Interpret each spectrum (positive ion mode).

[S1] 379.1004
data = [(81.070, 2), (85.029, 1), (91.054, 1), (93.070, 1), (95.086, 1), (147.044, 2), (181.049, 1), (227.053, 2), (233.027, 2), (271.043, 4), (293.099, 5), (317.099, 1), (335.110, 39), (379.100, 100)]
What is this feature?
Ion C16H20NaO9+, likely [M+Na]+ of C16H20O9; structure open. RT 557 s.
Assigned peaks: 379.100: C16H20NaO9+ precursor | 335.110: C15H20NaO7+ (loss of CO2) | 293.099: C13H18NaO6+ (loss of C3H2O3) | 271.043: C9H12NaO8+ | 233.027: C6H10NaO8+ | 227.053: C8H12NaO6+ | 147.044: C9H7O2+ | 81.070: C6H9+
Structure candidates for C16H20O9 [M+Na]+, most likely first: O=C(O)CC(=O)OCC1OC(OCc2ccccc2)C(O)C(O)C1O, p=49% | something else, p=51%

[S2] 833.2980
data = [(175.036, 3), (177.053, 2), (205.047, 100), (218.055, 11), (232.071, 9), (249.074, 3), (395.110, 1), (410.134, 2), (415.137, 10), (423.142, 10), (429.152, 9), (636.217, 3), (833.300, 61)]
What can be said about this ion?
Ion C42H50NaO16+, likely [M+Na]+ of C42H50O16; structure open. RT 560 s.
Assigned peaks: 833.300: C42H50NaO16+ precursor | 429.152: C21H26NaO8+ | 423.142: C22H24NaO7+ | 415.137: C20H24NaO8+ | 218.055: C10H11NaO4+• | 205.047: C9H10NaO4+
Structure candidates for C42H50O16 [M+Na]+, most likely first: COc1cc(C(O)C(CO)Oc2c(OC)cc(C(O)C(CO)Oc3c(OC)cc(C4Oc5c(OC)cc(C=CCO)cc5C4CO)cc3OC)cc2OC)ccc1O, p=50% | COc1cc(C(O)C(CO)Oc2c(OC)cc(C3OCC4C(c5cc(OC)c(OC(CO)C(O)c6ccc(O)c(OC)c6)c(OC)c5)OCC34)cc2OC)ccc1O, p=5% | Phyllostadimer A, COc1cc(C(O)C2COC(c3cc(OC)c(O)c(OC)c3)C(C3COC(C(O)c4ccc(O)c(OC)c4)COC3c3cc(OC)c(O)c(OC)c3)CO2)ccc1O, p=4% | COc1cc(C(O)C(CO)Oc2c(OC)cc(C3OCC4C(c5cc(OC)c(OC(CO)C(O)c6cccc(O)c6OC)c(OC)c5)OCC34)cc2OC)ccc1O, p=4% | something else, p=37%

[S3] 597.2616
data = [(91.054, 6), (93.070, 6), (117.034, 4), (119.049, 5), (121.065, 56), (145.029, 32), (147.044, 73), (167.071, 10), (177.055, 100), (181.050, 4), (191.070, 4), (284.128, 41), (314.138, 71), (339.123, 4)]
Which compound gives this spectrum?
By mass alone: 121.065 C8H9O+, 93.070 C7H9+, 91.054 C7H7+. RT 563 s.

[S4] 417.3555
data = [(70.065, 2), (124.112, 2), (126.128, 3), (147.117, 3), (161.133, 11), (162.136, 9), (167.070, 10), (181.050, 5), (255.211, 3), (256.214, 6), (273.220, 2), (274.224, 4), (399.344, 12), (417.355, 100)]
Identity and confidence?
The ion is C27H46NO2+. What was isolated is the M+1 isotope of that ion. RT 565 s.

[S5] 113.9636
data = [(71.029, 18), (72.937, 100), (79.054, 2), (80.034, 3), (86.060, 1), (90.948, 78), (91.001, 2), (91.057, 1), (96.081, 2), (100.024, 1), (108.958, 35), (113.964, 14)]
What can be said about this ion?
Reads as iron adduct ion (FeC2H4NO+). RT 566 s.

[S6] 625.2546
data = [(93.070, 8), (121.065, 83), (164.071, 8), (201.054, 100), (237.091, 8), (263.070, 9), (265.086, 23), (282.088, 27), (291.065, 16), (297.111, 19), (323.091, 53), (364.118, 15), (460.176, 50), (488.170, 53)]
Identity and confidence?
[M+H]+ of C36H36N2O8; a weak lead is Cannabisin D, COc1cc(C2c3cc(O)c(OC)cc3C=C(C(=O)NCCc3ccc(O)cc3)C2C(=O)NCCc2ccc(O)cc2)ccc1O or something close to it. RT 568 s.
Assigned peaks: 488.170: C28H26NO7+ | 460.176: C27H26NO6+ | 364.118: C21H18NO5+ | 323.091: C19H15O5+ | 297.111: C18H17O4+ | 291.065: C18H11O4+ | 282.088: C17H14O4+• | 265.086: C17H13O3+ | 263.070: C17H11O3+ | 237.091: C16H13O2+ | 201.054: C12H9O3+ | 164.071: C9H10NO2+ | 121.065: C8H9O+ | 93.070: C7H9+
Structure candidates for C36H36N2O8 [M+H]+, most likely first: Cannabisin D, COc1cc(C2c3cc(O)c(OC)cc3C=C(C(=O)NCCc3ccc(O)cc3)C2C(=O)NCCc2ccc(O)cc2)ccc1O, p=32% | COc1cc(C2c3cc(O)c(OC)cc3C(=CC(=O)NCCc3ccc(O)cc3)C2C(=O)NCCc2ccc(O)cc2)ccc1O, p=8% | Grossamide or its isomer, COc1cc(C2Oc3c(OC)cc(C=CC(=O)NCCc4ccc(O)cc4)cc3C2C(=O)NCCc2ccc(O)cc2)ccc1O, p=6% | Heliotropamide, COc1cc(C=C2C(=O)N(CCc3ccc(O)cc3)C(c3ccc(O)c(OC)c3)C2C(=O)NCCc2ccc(O)cc2)ccc1O, p=3% | COc1cc(C=C(C(=O)NCCc2ccc(O)cc2)C(=Cc2ccc(O)c(OC)c2)C(=O)NCCc2ccc(O)cc2)ccc1O, p=3% | something else, p=48%

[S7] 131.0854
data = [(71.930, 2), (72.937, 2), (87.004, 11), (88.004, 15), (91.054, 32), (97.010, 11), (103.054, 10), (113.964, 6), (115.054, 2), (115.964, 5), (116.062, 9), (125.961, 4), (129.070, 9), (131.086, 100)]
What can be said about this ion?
Ion formula probably C10H11+. RT 568 s.

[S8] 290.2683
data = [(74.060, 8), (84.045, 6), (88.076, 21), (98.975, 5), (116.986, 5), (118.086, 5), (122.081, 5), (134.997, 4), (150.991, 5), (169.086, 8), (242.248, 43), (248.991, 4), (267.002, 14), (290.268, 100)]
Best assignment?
[M]+ of C16H36NO3; a weak lead is dodecyl-hydroxy-bis(2-hydroxyethyl)azanium, CCCCCCCCCCCC[N+](O)(CCO)CCO or something close to it. This scan alone may not settle the call. RT 569 s.
Assigned peaks: 290.268: C16H36NO3+ precursor | 242.248: C15H32NO+ (loss of CH4O2) | 122.081: C4H12NO3+ | 118.086: C5H12NO2+ | 88.076: C4H10NO+ | 84.045: C4H6NO+ | 74.060: C3H8NO+
Structure candidates for C16H36NO3 [M]+, most likely first: dodecyl-hydroxy-bis(2-hydroxyethyl)azanium, CCCCCCCCCCCC[N+](O)(CCO)CCO, p=55% | CCCCCCCCCCCC[N+](CO)(CO)CCO (in silico), p=3% | something else, p=42%

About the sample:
Sample origin: Solanum lycopersicum
MS platform: Q Exactive
Material: Stem
Extract: methanol-water (1:1)
Method: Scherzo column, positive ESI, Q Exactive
Project: Tomato Endophyte Positive Mode
